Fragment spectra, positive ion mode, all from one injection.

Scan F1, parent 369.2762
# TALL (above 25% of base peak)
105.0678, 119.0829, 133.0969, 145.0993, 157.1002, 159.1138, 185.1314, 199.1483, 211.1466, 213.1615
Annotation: Ion formula C25H37O2+; adduct and structure open. This scan alone may not settle the call. tR 370 s.

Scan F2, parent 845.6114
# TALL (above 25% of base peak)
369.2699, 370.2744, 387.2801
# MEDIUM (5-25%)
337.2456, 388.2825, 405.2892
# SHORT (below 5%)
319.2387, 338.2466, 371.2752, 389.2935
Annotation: Ion formula C50H85O10+; adduct and structure open. This scan alone may not settle the call. Much of the strong signal is not assigned to this ion. tR 370 s.

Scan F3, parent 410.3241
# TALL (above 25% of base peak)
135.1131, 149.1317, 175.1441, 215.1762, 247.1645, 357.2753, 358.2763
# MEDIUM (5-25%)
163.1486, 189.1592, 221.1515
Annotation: Ion formula C24H44NO4+; adduct and structure open. This scan alone may not settle the call. tR 375 s.

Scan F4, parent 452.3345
# TALL (above 25% of base peak)
95.0852 [C7H11+], 135.1152 [C10H15+], 175.1461 [C13H19+], 357.2765 [C24H37O2+ (loss of C2H9NO3)], 358.2853
# MEDIUM (5-25%)
109.0992 [C8H13+], 147.1145 [C11H15+], 149.1330, 163.1448, 215.1771 [C16H23+]
Annotation: Ion C26H46NO5+, likely [M+NH4]+ of C26H42O5; structure open. Class: Steroids and steroid derivatives. tR 377 s.
Ranked candidates for C26H42O5 [M+NH4]+: CC(=O)OC1CC2CC(O)CCC2(C)C2CCC3(C)C(C(C)CCC(=O)O)CCC3C12, p=0.20 | CC(=O)OC1CCC2(C)C(CCC3C2CC(O)C2(C)C(C(C)CCC(=O)O)CCC32)C1, p=0.18 | CC(=O)OC1CCC2(C)C(C1)CC(O)C1C2CCC2(C)C(C(C)CCC(=O)O)CCC12, p=0.13 | CC(=O)OC1CCC2(C)C3CCC4(C)C(C(C)CCC(=O)O)CCC4C3CCC2(O)C1, p=0.07 | CC(=O)OC1CC2C(CCC3CC(O)CCC32C)C2CCC(C(C)CCC(=O)O)C12C, p=0.06 | not listed, p=0.36

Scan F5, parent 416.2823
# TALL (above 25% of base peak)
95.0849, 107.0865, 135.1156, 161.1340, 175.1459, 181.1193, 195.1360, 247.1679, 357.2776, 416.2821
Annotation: Likely Deoxycholic acid, CC(CCC(=O)O)C1CCC2C3CCC4CC(O)CCC4(C)C3CC(O)C12C or a close isomer (C24H40O4, [M+Na]+). What was isolated is the M+1 isotope of that ion. tR 377 s.

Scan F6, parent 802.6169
# TALL (above 25% of base peak)
357.2743 [C24H37O2+], 413.2617 [C26H37O4+], 415.2773 [C26H39O4+]
# MEDIUM (5-25%)
358.2729 [C23H36NO2+], 373.2726, 375.2864 [C24H39O3+], 408.3044, 414.2706, 433.2862 [C33H37+], 608.4180
Annotation: Ion formula probably C48H84NO8+. This ion alone may not settle the call. tR 379 s.

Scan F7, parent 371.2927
# TALL (above 25% of base peak)
95.0851 [C7H11+], 105.0691 [C8H9+], 107.0848 [C8H11+], 109.0997 [C8H13+], 119.0844 [C9H11+], 121.0998 [C9H13+], 133.1013 [C10H13+], 135.1161 [C10H15+], 147.1154 [C11H15+], 187.1467 [C14H19+]
Annotation: Ion formula C25H39O2+; adduct and structure open. This scan alone may not settle the call. tR 435 s.

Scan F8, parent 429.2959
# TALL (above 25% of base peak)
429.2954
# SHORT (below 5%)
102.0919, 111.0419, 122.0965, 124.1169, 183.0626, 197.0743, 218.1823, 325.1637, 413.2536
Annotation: Ion formula probably C25H42NaO4+. This ion alone may not settle the call. tR 435 s.

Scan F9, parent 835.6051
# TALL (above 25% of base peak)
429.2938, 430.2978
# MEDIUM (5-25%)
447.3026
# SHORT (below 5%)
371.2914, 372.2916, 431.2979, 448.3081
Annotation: Ion formula probably C50H84NaO8+. tR 435 s.

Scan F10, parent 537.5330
# TALL (above 25% of base peak)
282.2776 [C18H36NO+]
# MEDIUM (5-25%)
121.0622, 137.0522, 181.0853, 235.1296, 279.1206, 281.1280, 281.2912 [C18H37N2+], 283.2872, 299.2950
Annotation: Ion C34H69N2O2+, likely [M+H]+ of C34H68N2O2; structure open. This scan alone may not settle the call. tR 627 s.
Ranked candidates for C34H68N2O2 [M+H]+: N-[2-(hexadecanoylamino)ethyl]hexadecanamide, CCCCCCCCCCCCCCCC(=O)NCCNC(=O)CCCCCCCCCCCCCCC, p=0.25 | 2-hexyl-N-[2-(2-hexyldecanoylamino)ethyl]decanamide, CCCCCCCCC(CCCCCC)C(=O)NCCNC(=O)C(CCCCCC)CCCCCCCC, p=0.03 | not listed, p=0.72

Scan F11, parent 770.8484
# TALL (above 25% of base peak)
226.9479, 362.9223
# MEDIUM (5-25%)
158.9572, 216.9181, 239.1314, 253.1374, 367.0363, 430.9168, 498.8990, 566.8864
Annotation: Probably not a sample metabolite as such: salt cluster ion, C11H7O18F6Na10+. This scan alone may not settle the call. tR 794 s.

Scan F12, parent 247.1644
# TALL (above 25% of base peak)
124.0854 [C6H10N3+]
# MEDIUM (5-25%)
107.0589 [C6H7N2+], 125.0871, 148.0851 [C8H10N3+ (loss of C4H9N3)], 149.0861
# SHORT (below 5%)
83.0575, 134.1012, 165.1135, 189.1131
Annotation: Ion formula probably C12H19N6+. This scan alone may not settle the call. tR 795 s.

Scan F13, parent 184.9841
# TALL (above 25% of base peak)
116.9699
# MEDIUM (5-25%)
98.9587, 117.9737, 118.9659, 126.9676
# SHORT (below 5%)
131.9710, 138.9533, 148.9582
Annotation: Likely inorganic or metal-containing ion. tR 801 s.

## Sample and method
Source: Mus musculus
MS platform: maXis
Preparation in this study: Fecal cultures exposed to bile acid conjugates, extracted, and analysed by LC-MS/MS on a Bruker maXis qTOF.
Sample: treatment: Gly-conjugated bile acid; dose: 50 uM; material: fecal culture; method: LC-MS maXis
Project: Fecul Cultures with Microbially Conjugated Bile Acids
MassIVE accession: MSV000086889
